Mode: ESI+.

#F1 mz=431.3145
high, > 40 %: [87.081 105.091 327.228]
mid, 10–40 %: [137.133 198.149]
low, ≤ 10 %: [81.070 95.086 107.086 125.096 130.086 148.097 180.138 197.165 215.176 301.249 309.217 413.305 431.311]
By mass alone: 137.133 C10H17+, 130.086 C6H12NO2+, 125.096 C8H13O+, 105.091 C5H13O2+, 95.086 C7H11+, 87.081 C5H11O+, 81.070 C6H9+. Retention 4.7 min.

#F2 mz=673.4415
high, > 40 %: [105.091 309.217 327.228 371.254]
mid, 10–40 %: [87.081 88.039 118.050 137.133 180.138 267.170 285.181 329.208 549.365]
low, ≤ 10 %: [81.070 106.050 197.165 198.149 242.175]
By mass alone: 137.133 C10H17+, 118.050 C4H8NO3+, 106.050 C3H8NO3+, 105.091 C5H13O2+, 88.039 C3H6NO2+, 87.081 C5H11O+, 81.070 C6H9+. Retention 4.8 min.

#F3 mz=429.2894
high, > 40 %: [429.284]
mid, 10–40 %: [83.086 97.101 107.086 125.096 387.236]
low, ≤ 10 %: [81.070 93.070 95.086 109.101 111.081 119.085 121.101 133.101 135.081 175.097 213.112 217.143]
By mass alone: 135.081 C9H11O+, 133.101 C10H13+, 125.096 C8H13O+, 121.101 C9H13+, 119.085 C9H11+, 111.081 C7H11O+, 109.101 C8H13+, 107.086 C8H11+, 97.101 C7H13+, 95.086 C7H11+, 93.070 C7H9+, 83.086 C6H11+, 81.070 C6H9+. Retention 5.0 min.

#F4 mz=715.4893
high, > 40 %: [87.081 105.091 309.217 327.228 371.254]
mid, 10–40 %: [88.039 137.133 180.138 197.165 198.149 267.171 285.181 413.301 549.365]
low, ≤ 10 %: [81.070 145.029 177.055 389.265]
By mass alone: 137.133 C10H17+, 105.091 C5H13O2+, 88.039 C3H6NO2+, 87.081 C5H11O+, 81.070 C6H9+. Candidate ion formulas, none certain: C41H67N2O8+, score 0.33. Retention 5.3 min.

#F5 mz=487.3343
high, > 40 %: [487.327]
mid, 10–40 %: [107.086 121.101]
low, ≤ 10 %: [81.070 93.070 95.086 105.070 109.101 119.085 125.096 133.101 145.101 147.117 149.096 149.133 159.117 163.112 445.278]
By mass alone: 163.112 C11H15O+, 159.117 C12H15+, 149.133 C11H17+, 149.096 C10H13O+, 147.117 C11H15+, 145.101 C11H13+, 133.101 C10H13+, 125.096 C8H13O+, 121.101 C9H13+, 119.085 C9H11+, 109.101 C8H13+, 107.086 C8H11+, 105.070 C8H9+, 95.086 C7H11+, 93.070 C7H9+, 81.070 C6H9+. Candidate ion formulas, none certain: C30H48O3P+, score 0.09. Retention 5.3 min.

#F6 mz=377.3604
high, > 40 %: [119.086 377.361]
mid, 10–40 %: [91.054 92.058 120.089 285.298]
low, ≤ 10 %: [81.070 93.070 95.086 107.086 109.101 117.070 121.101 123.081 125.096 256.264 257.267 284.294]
By mass alone: 125.096 C8H13O+, 119.086 C9H11+, 107.086 C8H11+, 95.086 C7H11+, 91.054 C7H7+. Possible markers: 91.054 (benzyl or tropylium). Retention 5.5 min.

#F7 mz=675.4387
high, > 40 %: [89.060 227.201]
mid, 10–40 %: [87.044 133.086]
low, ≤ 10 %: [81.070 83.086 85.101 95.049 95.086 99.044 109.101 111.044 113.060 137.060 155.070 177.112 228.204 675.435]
By mass alone: 133.086 C6H13O3+, 111.044 C6H7O2+, 95.086 C7H11+, 89.060 C4H9O2+, 87.044 C4H7O2+. Possible markers: 133.086 (polyethylene glycol unit), 89.060 (polyethylene glycol unit). Retention 5.7 min.

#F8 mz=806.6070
high, > 40 %: [89.060]
mid, 10–40 %: [81.070 [C6H9+] 87.044 [C4H7O2+] 97.101 [C7H13+] 109.101 [C8H13+] 117.091 [C6H13O2+] 125.096 [C8H13O+] 133.086 177.113 201.185 [C12H25O2+] 227.128 [C12H19O4+]]
low, ≤ 10 %: [79.055 [C6H7+] 83.049 [C5H7O+] 95.086 [C7H11+] 107.085 [C8H11+] 109.065 [C7H9O+] 119.086 [C9H11+] 189.112 [C9H17O4+]]
Tentative composition C47H85NO7P+. Retention 5.8 min.

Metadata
Organism listed for the study: Homo sapiens
Acquired on: Q Exactive
Preparation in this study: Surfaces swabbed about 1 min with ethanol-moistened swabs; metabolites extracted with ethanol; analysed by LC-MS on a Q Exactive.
Extract: ethanol
Setting: house
Material: surface swab
Study: Homechem LCMS data
